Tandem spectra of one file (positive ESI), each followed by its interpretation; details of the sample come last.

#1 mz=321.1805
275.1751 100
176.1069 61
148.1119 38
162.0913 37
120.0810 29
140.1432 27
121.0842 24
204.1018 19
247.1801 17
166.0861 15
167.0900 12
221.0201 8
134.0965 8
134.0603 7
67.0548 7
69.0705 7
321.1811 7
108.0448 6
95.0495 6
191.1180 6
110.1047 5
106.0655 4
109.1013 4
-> Ion formula probably C17H25N2O4+. Retention time: 272 s.
Peak assignments: 67.0548 C5H7+; 69.0705 C5H9+; 95.0495 C6H7O+; 106.0655 C7H8N+; 108.0448 C6H6NO+; 109.1013 C8H13+; 120.0810 C8H10N+; 134.0603 C8H8NO+ (loss of C9H17NO3); 134.0965 C9H12N+ (loss of C8H13NO4); 140.1432 C9H18N+ (loss of C8H7NO4); 148.1119 C10H14N+ (loss of C7H11NO4); 162.0913 C10H12NO+ (loss of C7H13NO3); 166.0861 C9H12NO2+ (loss of C8H13NO2); 176.1069 C11H14NO+ (loss of C6H11NO3); 191.1180 C11H15N2O+ (loss of C6H10O3); 204.1018 C12H14NO2+ (loss of C5H11NO2); 247.1801 C15H23N2O+ (loss of C2H2O3); 275.1751 C16H23N2O2+ (loss of CH2O2); 321.1811 C17H25N2O4+ (precursor)

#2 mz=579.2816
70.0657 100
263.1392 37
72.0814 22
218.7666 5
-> Candidate ion formulas, none certain: C31H39N4O7+ (72% of fragment height). Low-mass fragments fit 72.0814 C4H10N+, 70.0657 C4H8N+. Retention time: 269 s.

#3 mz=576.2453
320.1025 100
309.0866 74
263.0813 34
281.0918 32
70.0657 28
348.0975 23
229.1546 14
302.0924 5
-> Ion C30H34N5O7+, likely [M+H]+ of C30H33N5O7; structure open. Retention time: 268 s.
Peak assignments: 70.0657 C4H8N+; 229.1546 C11H21N2O3+; 263.0813 C16H11N2O2+; 281.0918 C16H13N2O3+; 302.0924 C18H12N3O2+; 348.0975 C19H14N3O4+

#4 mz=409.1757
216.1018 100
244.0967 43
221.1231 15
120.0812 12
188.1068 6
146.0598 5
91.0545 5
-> Ion C23H25N2O5+, likely [M+H]+ of C23H24N2O5; structure open. Retention time: 271 s.
Peak assignments: 91.0545 C7H7+; 120.0812 C8H10N+; 146.0598 C9H8NO+; 188.1068 C12H14NO+; 216.1018 C13H14NO2+ (loss of C10H11NO3); 244.0967 C14H14NO3+ (loss of C9H11NO2)

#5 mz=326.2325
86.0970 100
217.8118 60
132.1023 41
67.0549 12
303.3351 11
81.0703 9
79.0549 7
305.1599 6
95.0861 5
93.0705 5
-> Ion C18H32NO4+, likely [M+H]+ of C18H31NO4; structure open. Retention time: 268 s.
Peak assignments: 67.0549 C5H7+; 79.0549 C6H7+; 81.0703 C6H9+; 86.0970 C5H12N+; 93.0705 C7H9+; 95.0861 C7H11+; 132.1023 C6H14NO2+ (loss of C12H18O2)

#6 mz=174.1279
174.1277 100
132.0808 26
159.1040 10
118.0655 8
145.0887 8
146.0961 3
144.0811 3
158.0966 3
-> [M+H]+ of C12H15N, probably 2,2,4-Trimethyl-1,2-dihydroquinoline, CC1=CC(C)(C)Nc2ccccc21. Retention time: 265 s.
Structure candidates for C12H15N [M+H]+, most likely first: 0.87 2,2,4-Trimethyl-1,2-dihydroquinoline, CC1=CC(C)(C)Nc2ccccc21; 0.13 not listed
Peak assignments: 118.0655 C8H8N+ (loss of C4H8); 132.0808 C9H10N+ (loss of C3H6); 144.0811 C10H10N+ (loss of C2H6); 145.0887 C10H11N+•; 146.0961 C10H12N+ (loss of C2H4); 158.0966 C11H12N+ (loss of CH4); 159.1040 C11H13N+•; 174.1277 C12H16N+ (precursor)

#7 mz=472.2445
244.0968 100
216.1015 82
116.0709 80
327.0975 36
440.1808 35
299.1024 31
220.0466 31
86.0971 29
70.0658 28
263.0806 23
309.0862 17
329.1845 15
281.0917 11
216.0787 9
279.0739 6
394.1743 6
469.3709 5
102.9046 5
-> Ion formula probably C25H34N3O6+. Retention time: 264 s.
Peak assignments: 70.0658 C4H8N+; 86.0971 C5H12N+; 116.0709 C5H10NO2+; 216.1015 C13H14NO2+; 244.0968 C14H14NO3+; 281.0917 C16H13N2O3+ (loss of C9H21NO3); 299.1024 C16H15N2O4+ (loss of C9H19NO2); 327.0975 C17H15N2O5+ (loss of C8H19NO); 329.1845 C16H27NO6+•

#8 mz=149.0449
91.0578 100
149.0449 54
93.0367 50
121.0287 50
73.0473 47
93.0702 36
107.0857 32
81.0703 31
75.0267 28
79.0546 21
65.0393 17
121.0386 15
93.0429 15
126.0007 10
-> Low-mass fragments fit 79.0546 C6H7+. Retention time: 268 s.

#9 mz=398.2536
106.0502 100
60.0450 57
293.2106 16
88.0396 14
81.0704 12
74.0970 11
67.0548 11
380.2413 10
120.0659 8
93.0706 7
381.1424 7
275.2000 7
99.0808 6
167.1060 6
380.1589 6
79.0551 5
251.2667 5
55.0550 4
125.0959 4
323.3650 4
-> Ion C21H36NO6+, likely [M+H]+ of C21H35NO6; structure open. Likely class: Carboxylic acids and derivatives. Retention time: 270 s.
Peak assignments: 55.0550 C4H7+; 60.0450 C2H6NO+; 67.0548 C5H7+; 74.0970 C4H12N+; 79.0551 C6H7+; 81.0704 C6H9+; 88.0396 C3H6NO2+; 93.0706 C7H9+; 99.0808 C6H11O+; 106.0502 C3H8NO3+; 120.0659 C4H10NO3+; 125.0959 C8H13O+; 167.1060 C10H15O2+

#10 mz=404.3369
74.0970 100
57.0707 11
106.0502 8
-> Ion formula probably C22H46NO5+. Retention time: 269 s.
Peak assignments: 57.0707 C4H9+; 74.0970 C4H12N+; 106.0502 C3H8NO3+

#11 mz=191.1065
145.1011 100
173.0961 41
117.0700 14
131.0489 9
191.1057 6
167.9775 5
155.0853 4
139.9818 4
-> [M+H]+ of C12H14O2, probably Butylphthalide, CCCCC1OC(=O)c2ccccc21. Retention time: 273 s.
Structure candidates for C12H14O2 [M+H]+, most likely first: 0.74 Butylphthalide, CCCCC1OC(=O)c2ccccc21; 0.26 not listed
Peak assignments: 117.0700 C9H9+ (loss of C3H6O2); 131.0489 C9H7O+ (loss of C3H8O); 145.1011 C11H13+ (loss of CH2O2); 155.0853 C12H11+ (loss of 2 H2O); 173.0961 C12H13O+ (loss of H2O); 191.1057 C12H15O2+ (precursor)

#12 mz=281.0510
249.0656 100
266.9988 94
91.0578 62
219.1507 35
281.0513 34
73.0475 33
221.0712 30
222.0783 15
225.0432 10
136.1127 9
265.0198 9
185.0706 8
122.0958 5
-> Likely siloxane background ion. This scan alone may not settle the call. Retention time: 270 s.

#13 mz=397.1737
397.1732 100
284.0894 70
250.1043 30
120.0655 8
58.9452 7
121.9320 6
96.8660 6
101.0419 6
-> Ion formula probably C20H26N2NaO5+. This scan alone may not settle the call. Retention time: 263 s.
Peak assignments: 120.0655 C4H10NO3+; 284.0894 C14H15NNaO4+ (loss of C6H11NO); 397.1732 C20H26N2NaO5+ (precursor)

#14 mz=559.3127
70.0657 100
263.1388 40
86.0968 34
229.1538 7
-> Ion formula probably C29H43N4O7+. Retention time: 273 s.
Peak assignments: 70.0657 C4H8N+; 86.0968 C5H12N+; 263.1388 C14H19N2O3+

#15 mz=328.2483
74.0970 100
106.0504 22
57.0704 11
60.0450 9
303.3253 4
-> A weak lead: FA 15:1 amide of serine, C18H33NO4, [M+H]+. Retention time: 264 s.
Peak assignments: 57.0704 C4H9+; 60.0450 C2H6NO+; 74.0970 C4H12N+; 106.0504 C3H8NO3+

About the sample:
Organisms in the study include: Botrytis cinerea, Bacillus subtilis
Instrument: Q Exactive HF
Preparation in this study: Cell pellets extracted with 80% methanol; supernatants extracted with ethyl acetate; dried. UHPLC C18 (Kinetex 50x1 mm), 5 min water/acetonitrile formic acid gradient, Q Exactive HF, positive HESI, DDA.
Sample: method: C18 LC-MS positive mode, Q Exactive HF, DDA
Data set: Botrytis-Bacillus - Interaction
MassIVE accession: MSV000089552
